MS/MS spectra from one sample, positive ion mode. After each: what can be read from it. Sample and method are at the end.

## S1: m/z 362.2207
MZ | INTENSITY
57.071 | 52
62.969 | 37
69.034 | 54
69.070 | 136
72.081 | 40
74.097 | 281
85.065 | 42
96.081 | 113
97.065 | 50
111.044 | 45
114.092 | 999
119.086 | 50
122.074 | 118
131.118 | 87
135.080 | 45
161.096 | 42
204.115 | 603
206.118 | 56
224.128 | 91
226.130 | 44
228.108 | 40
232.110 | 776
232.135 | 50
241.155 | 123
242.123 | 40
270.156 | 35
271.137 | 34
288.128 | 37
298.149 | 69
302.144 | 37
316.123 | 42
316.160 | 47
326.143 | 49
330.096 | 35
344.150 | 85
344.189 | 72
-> Fragments with one fitting formula: 131.118 C6H15N2O+, 114.092 C6H12NO+, 96.081 C6H10N+, 74.097 C4H12N+, 69.070 C5H9+. No formula scored well. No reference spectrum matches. RT = 4.7 min

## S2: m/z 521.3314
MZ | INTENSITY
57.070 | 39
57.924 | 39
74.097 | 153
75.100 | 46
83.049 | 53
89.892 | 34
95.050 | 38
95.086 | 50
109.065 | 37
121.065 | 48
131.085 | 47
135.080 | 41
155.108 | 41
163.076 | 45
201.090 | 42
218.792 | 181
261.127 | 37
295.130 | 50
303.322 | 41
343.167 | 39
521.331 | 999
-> Ion formula probably C25H46N4NaO6+. Another ion of the same compound would help confirm this. RT = 4.7 min.
Peak assignments: 57.070 = C4H9+; 74.097 = C4H12N+; 83.049 = C5H7O+; 95.050 = C6H7O+; 95.086 = C7H11+; 109.065 = C7H9O+; 121.065 = C8H9O+; 131.085 = C10H11+; 135.080 = C9H11O+; 155.108 = C9H15O2+; 163.076 = C10H11O2+; 201.090 = C11H14NaO2+; 261.127 = C17H15N3+•; 295.130 = C14H19N2O5+; 521.331 = C25H46N4NaO6+ precursor

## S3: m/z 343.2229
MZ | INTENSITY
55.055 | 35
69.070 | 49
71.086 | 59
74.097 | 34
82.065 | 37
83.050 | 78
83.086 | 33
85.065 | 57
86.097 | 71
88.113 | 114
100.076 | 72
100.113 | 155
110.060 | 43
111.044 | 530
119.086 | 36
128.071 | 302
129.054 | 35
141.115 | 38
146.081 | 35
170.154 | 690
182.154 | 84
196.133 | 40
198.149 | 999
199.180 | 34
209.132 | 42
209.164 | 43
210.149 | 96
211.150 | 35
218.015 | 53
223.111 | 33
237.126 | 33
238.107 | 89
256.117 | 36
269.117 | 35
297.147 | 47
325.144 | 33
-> Likely formula C17H30N2O5 ([M+H]+, ion C17H31N2O5+). RT = 4.8 min.
Peak assignments: 69.070 = C5H9+; 71.086 = C5H11+; 83.050 = C5H7O+; 85.065 = C5H9O+; 86.097 = C5H12N+; 88.113 = C5H14N+; 100.076 = C5H10NO+; 100.113 = C6H14N+; 110.060 = C6H8NO+; 111.044 = C6H7O2+; 128.071 = C6H10NO2+; 170.154 = C10H20NO+; 182.154 = C11H20NO+; 198.149 = C11H20NO2+; 209.132 = C16H17+; 210.149 = C12H20NO2+

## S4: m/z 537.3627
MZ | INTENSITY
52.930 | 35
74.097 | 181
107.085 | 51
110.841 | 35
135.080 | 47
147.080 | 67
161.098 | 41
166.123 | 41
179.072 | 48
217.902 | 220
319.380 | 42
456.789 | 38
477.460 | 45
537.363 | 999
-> Fragments with one fitting formula: 166.123 C10H16NO+, 107.085 C8H11+, 74.097 C4H12N+. No formula scored well. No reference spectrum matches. RT = 4.8 min

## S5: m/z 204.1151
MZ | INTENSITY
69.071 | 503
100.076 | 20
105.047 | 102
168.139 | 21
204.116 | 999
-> Ion formula probably C10H19ClNO+. May be an in-source fragment. RT = 4.9 min.
Peak assignments: 69.071 = C5H9+; 105.047 = C5H10Cl+ (C5H9NO lost); 168.139 = C10H18NO+ (HCl lost); 204.116 = C10H19ClNO+ precursor

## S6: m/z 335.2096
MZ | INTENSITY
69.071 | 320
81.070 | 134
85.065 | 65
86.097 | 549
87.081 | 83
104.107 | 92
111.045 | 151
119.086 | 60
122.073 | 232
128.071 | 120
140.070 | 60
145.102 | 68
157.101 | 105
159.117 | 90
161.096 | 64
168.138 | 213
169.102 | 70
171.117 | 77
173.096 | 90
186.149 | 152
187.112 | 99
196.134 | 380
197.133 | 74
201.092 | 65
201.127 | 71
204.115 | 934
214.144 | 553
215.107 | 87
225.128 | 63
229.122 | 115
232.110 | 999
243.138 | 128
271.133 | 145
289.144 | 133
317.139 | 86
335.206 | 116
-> Likely calcium adduct ion: CaC13H33N3O4+. RT = 4.9 min

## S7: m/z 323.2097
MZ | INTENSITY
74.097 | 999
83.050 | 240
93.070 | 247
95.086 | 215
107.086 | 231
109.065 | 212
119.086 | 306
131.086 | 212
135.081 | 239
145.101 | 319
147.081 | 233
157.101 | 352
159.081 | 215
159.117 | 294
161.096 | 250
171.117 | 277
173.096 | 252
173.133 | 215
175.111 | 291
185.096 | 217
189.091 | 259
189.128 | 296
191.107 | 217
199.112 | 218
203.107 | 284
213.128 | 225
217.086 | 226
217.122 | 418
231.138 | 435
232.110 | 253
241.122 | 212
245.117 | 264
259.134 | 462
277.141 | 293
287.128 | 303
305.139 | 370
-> Fragments with one fitting formula: 173.133 C13H17+, 173.096 C12H13O+, 159.117 C12H15+, 147.081 C10H11O+, 135.081 C9H11O+, 131.086 C10H11+, 119.086 C9H11+, 109.065 C7H9O+, 107.086 C8H11+, 95.086 C7H11+, 93.070 C7H9+, 83.050 C5H7O+, 74.097 C4H12N+. No formula scored well. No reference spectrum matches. RT = 4.9 min

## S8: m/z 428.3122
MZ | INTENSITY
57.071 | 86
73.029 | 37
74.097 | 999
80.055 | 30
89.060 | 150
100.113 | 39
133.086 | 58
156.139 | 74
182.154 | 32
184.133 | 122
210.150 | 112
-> Likely formula C22H41N3O5 ([M+H]+, ion C22H42N3O5+). This scan alone may not settle the call. RT = 5.1 min.
Possible structures for C22H41N3O5 [M+H]+ (probability): CCC(=O)NCCCCCC(=O)NCCCCCC(=O)NCCCCCC(=O)OC (in silico) (15%); something else (85%)
Peak assignments: 57.071 = C4H9+; 74.097 = C4H12N+; 156.139 = C9H18NO+; 184.133 = C10H18NO2+; 210.150 = C12H20NO2+

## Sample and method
Source given for the study: environmental samples
Acquired on: Q Exactive HF
Preparation in this study: Seawater DOM solid-phase extracted on PPL cartridges; LC-MS/MS in positive mode on a Q Exactive HF.
Method: LC-MS/MS positive mode, Q Exactive HF
Extract: PPL solid-phase extraction
Setting: incubation experiment E1
Material: seawater dissolved organic matter
Project: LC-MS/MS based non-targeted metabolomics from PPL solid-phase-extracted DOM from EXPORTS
